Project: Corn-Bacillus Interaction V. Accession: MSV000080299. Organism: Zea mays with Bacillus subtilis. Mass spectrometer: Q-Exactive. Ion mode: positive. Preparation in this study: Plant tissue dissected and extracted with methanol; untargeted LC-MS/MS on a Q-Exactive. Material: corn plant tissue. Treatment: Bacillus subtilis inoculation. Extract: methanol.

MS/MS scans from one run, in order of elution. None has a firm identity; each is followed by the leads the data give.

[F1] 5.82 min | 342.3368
strong (>30%): 76.076 [C3H10NO+]
medium (5-30%): 324.326 [C21H42NO+ (H2O lost)] 342.337 [C21H44NO2+ (precursor)]
ID: [M+H]+ of C21H43NO2; a weak lead is N-(2-hydroxypropyl)octadecanamide, CCCCCCCCCCCCCCCCCC(=O)NCC(C)O or something close to it.
Ranked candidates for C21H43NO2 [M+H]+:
N-(2-hydroxypropyl)octadecanamide, CCCCCCCCCCCCCCCCCC(=O)NCC(C)O: 58%
none of these: 42%

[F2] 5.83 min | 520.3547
strong (>30%): 86.097 251.046 [C12H12O4P+] 307.109 [C16H20O4P+] 363.172 [C20H28O4P+ (C10H23N lost)] 364.175 419.235 [C24H36O4P+ (C6H15N lost)]
medium (5-30%): 146.118 177.057 184.074 [C5H15NO4P+] 252.050 262.111 308.112 340.246 348.333 420.238 440.292 [C24H43NO4P+ (C6H8 lost)] 475.298 [C28H44O4P+ (C2H7N lost)] 476.310
ID: Tentative composition C30H51NO4P+.

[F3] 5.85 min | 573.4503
strong (>30%): 81.070 [C6H9+] 93.070 [C7H9+] 95.086 [C7H11+] 241.071 277.216 [C18H29O2+] 295.226 [C18H31O3+]
medium (5-30%): 79.054 [C6H7+] 107.086 [C8H11+] 109.101 [C8H13+] 119.086 [C9H11+] 121.101 [C9H13+] 133.101 [C10H13+] 135.117 [C10H15+] 169.050 [C8H9O4+] 195.065 [C10H11O4+] 278.219 296.230 447.346 [C28H47O4+ (C8H14O lost)]
ID: Tentative composition C36H61O5+.

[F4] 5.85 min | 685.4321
strong (>30%): 685.436 [C42H63NaO4P+ (precursor)]
medium (5-30%): 81.070 [C6H9+] 95.086 [C7H11+] 109.101 [C8H13+] 573.489 575.502
weak (<5%): 79.054 [C6H7+] 83.086 [C6H11+] 85.101 [C6H13+] 93.070 [C7H9+] 97.101 [C7H13+] 107.086 [C8H11+] 121.101 [C9H13+] 123.117 [C9H15+] 133.101 [C10H13+] 135.117 [C10H15+] 169.026 574.490
ID: Tentative composition C42H63NaO4P+. This ion alone may not settle the call.

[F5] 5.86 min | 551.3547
strong (>30%): 185.081 [C9H13O4+] 551.355 [C29H52NaO8+ (precursor)]
medium (5-30%): 81.070 [C6H9+] 83.086 [C6H11+] 85.102 [C6H13+] 93.071 [C7H9+] 95.086 [C7H11+] 97.102 [C7H13+] 109.101 [C8H13+] 123.118 139.077 167.073 234.116 252.123 337.279 468.385 491.343 495.275
ID: Likely formula C29H52O8 ([M+Na]+, ion C29H52NaO8+). This scan alone may not settle the call.

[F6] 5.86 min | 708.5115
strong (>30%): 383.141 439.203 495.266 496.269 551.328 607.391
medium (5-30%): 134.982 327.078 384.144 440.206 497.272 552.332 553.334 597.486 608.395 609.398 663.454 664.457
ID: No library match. Candidate ion formulas, none certain: C37H76NO7P2+, score 0.09. Neutral losses: C2H7N to 663.454.

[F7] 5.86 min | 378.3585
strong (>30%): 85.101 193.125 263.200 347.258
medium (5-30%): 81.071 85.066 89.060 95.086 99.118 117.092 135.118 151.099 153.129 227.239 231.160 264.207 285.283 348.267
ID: Tentative composition C21H48NO4+. This ion alone may not settle the call. Much of the strong signal is not assigned to this ion.

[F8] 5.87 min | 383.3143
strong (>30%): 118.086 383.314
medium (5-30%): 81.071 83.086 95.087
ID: Composition C21H44NaO4+; not identified further. This ion alone may not settle the call. Much of the strong signal is not assigned to this ion.

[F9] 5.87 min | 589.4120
strong (>30%): 177.055 [C10H9O3+] 277.216 [C18H29O2+]
medium (5-30%): 81.070 [C6H9+] 93.070 [C7H9+] 95.086 [C7H11+] 107.086 [C8H11+] 121.101 [C9H13+] 135.117 [C10H15+] 145.029 [C9H5O2+] 178.058 179.143 [C12H19O+] 278.219 295.226 [C18H31O3+] 296.229
weak (<5%): 147.117 [C11H15+]
ID: Tentative composition C35H57O7+. This scan alone may not settle the call.
Ranked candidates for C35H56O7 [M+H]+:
COc1cc(C=CC(=O)OCC2COC(=O)CCCCCCCCCCCCCCCCCCCCCO2)ccc1O: 29%
none of these: 71%

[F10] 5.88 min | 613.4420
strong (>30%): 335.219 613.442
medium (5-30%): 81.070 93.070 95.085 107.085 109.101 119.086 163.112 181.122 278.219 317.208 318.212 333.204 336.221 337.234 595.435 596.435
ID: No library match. No confident formula. Small ions: 119.086 C9H11+, 109.101 C8H13+, 107.085 C8H11+, 95.085 C7H11+, 93.070 C7H9+, 81.070 C6H9+.

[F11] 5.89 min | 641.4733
strong (>30%): 234.149 [C14H20NO2+] 280.154 [C15H22NO4+] 298.164 [C15H24NO5+]
medium (5-30%): 189.128 [C13H17O+] 190.159 [C13H20N+] 207.138 [C13H19O2+] 216.139 [C14H18NO+] 217.122 [C14H17O2+] 235.133 [C14H19O3+] 244.133 [C15H18NO2+] 253.143 [C14H21O4+] 262.144 [C15H20NO3+] 281.135 [C10H21N2O7+] 281.158 299.168 340.176 [C17H26NO6+] 410.290 [C23H40NO5+]
weak (<5%): 235.153
ID: Tentative composition C35H65N2O8+.

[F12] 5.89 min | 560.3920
strong (>30%): 199.097 [C10H15O4+] 560.392 [C31H55NNaO6+ (precursor)]
medium (5-30%): 95.086 [C7H11+] 109.101 [C8H13+] 135.080 [C9H11O+] 153.091 [C9H13O2+] 181.086 [C10H13O3+] 200.100 236.128 [C13H18NO3+] 254.138 [C13H20NO4+] 311.220 388.246 [C21H35NNaO4+ (C10H20O2 lost)] 403.203 404.207 [C20H31NNaO6+ (C11H24 lost)] 448.267 [C23H39NNaO6+ (C8H16 lost)] 459.267 500.372 [C29H51NNaO4+ (C2H4O2 lost)] 515.328
ID: Likely formula C31H55NO6 ([M+Na]+, ion C31H55NNaO6+). This scan alone may not settle the call.

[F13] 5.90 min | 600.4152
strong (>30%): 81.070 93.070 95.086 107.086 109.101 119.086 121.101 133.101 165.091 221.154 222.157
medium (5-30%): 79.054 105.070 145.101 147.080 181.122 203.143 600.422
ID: Tentative composition C40H55O4+. The selected precursor is its M+1 isotope peak.

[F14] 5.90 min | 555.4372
strong (>30%): 236.128 [C13H18NO3+] 254.139 [C13H20NO4+]
medium (5-30%): 163.112 [C11H15O+] 181.122 [C11H17O2+] 190.123 [C12H16NO+] 208.133 [C12H18NO2+] 218.118 [C13H16NO2+] 237.132 255.142
weak (<5%): 107.049 [C7H7O+] 162.128 [C11H16N+]
ID: Tentative composition C31H59N2O6+.

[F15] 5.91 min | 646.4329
strong (>30%): 646.428 [C35H61NNaO8+ (precursor)]
medium (5-30%): 81.070 [C6H9+] 216.139 [C14H18NO+] 234.149 [C14H20NO2+] 244.133 [C15H18NO2+] 262.144 [C15H20NO3+] 277.216 [C18H29O2+] 278.220 280.155 [C15H22NO4+] 295.226 [C18H31O3+] 296.229 353.237 [C23H31NO2+•] 414.262 [C23H37NNaO4+] 474.283 [C25H41NNaO6+ (C10H20O2 lost)] 586.408 [C33H57NNaO6+ (C2H4O2 lost)] 587.409
weak (<5%): 93.071 [C7H9+] 95.086 [C7H11+]
ID: Tentative composition C35H61NNaO8+. This scan alone may not settle the call.
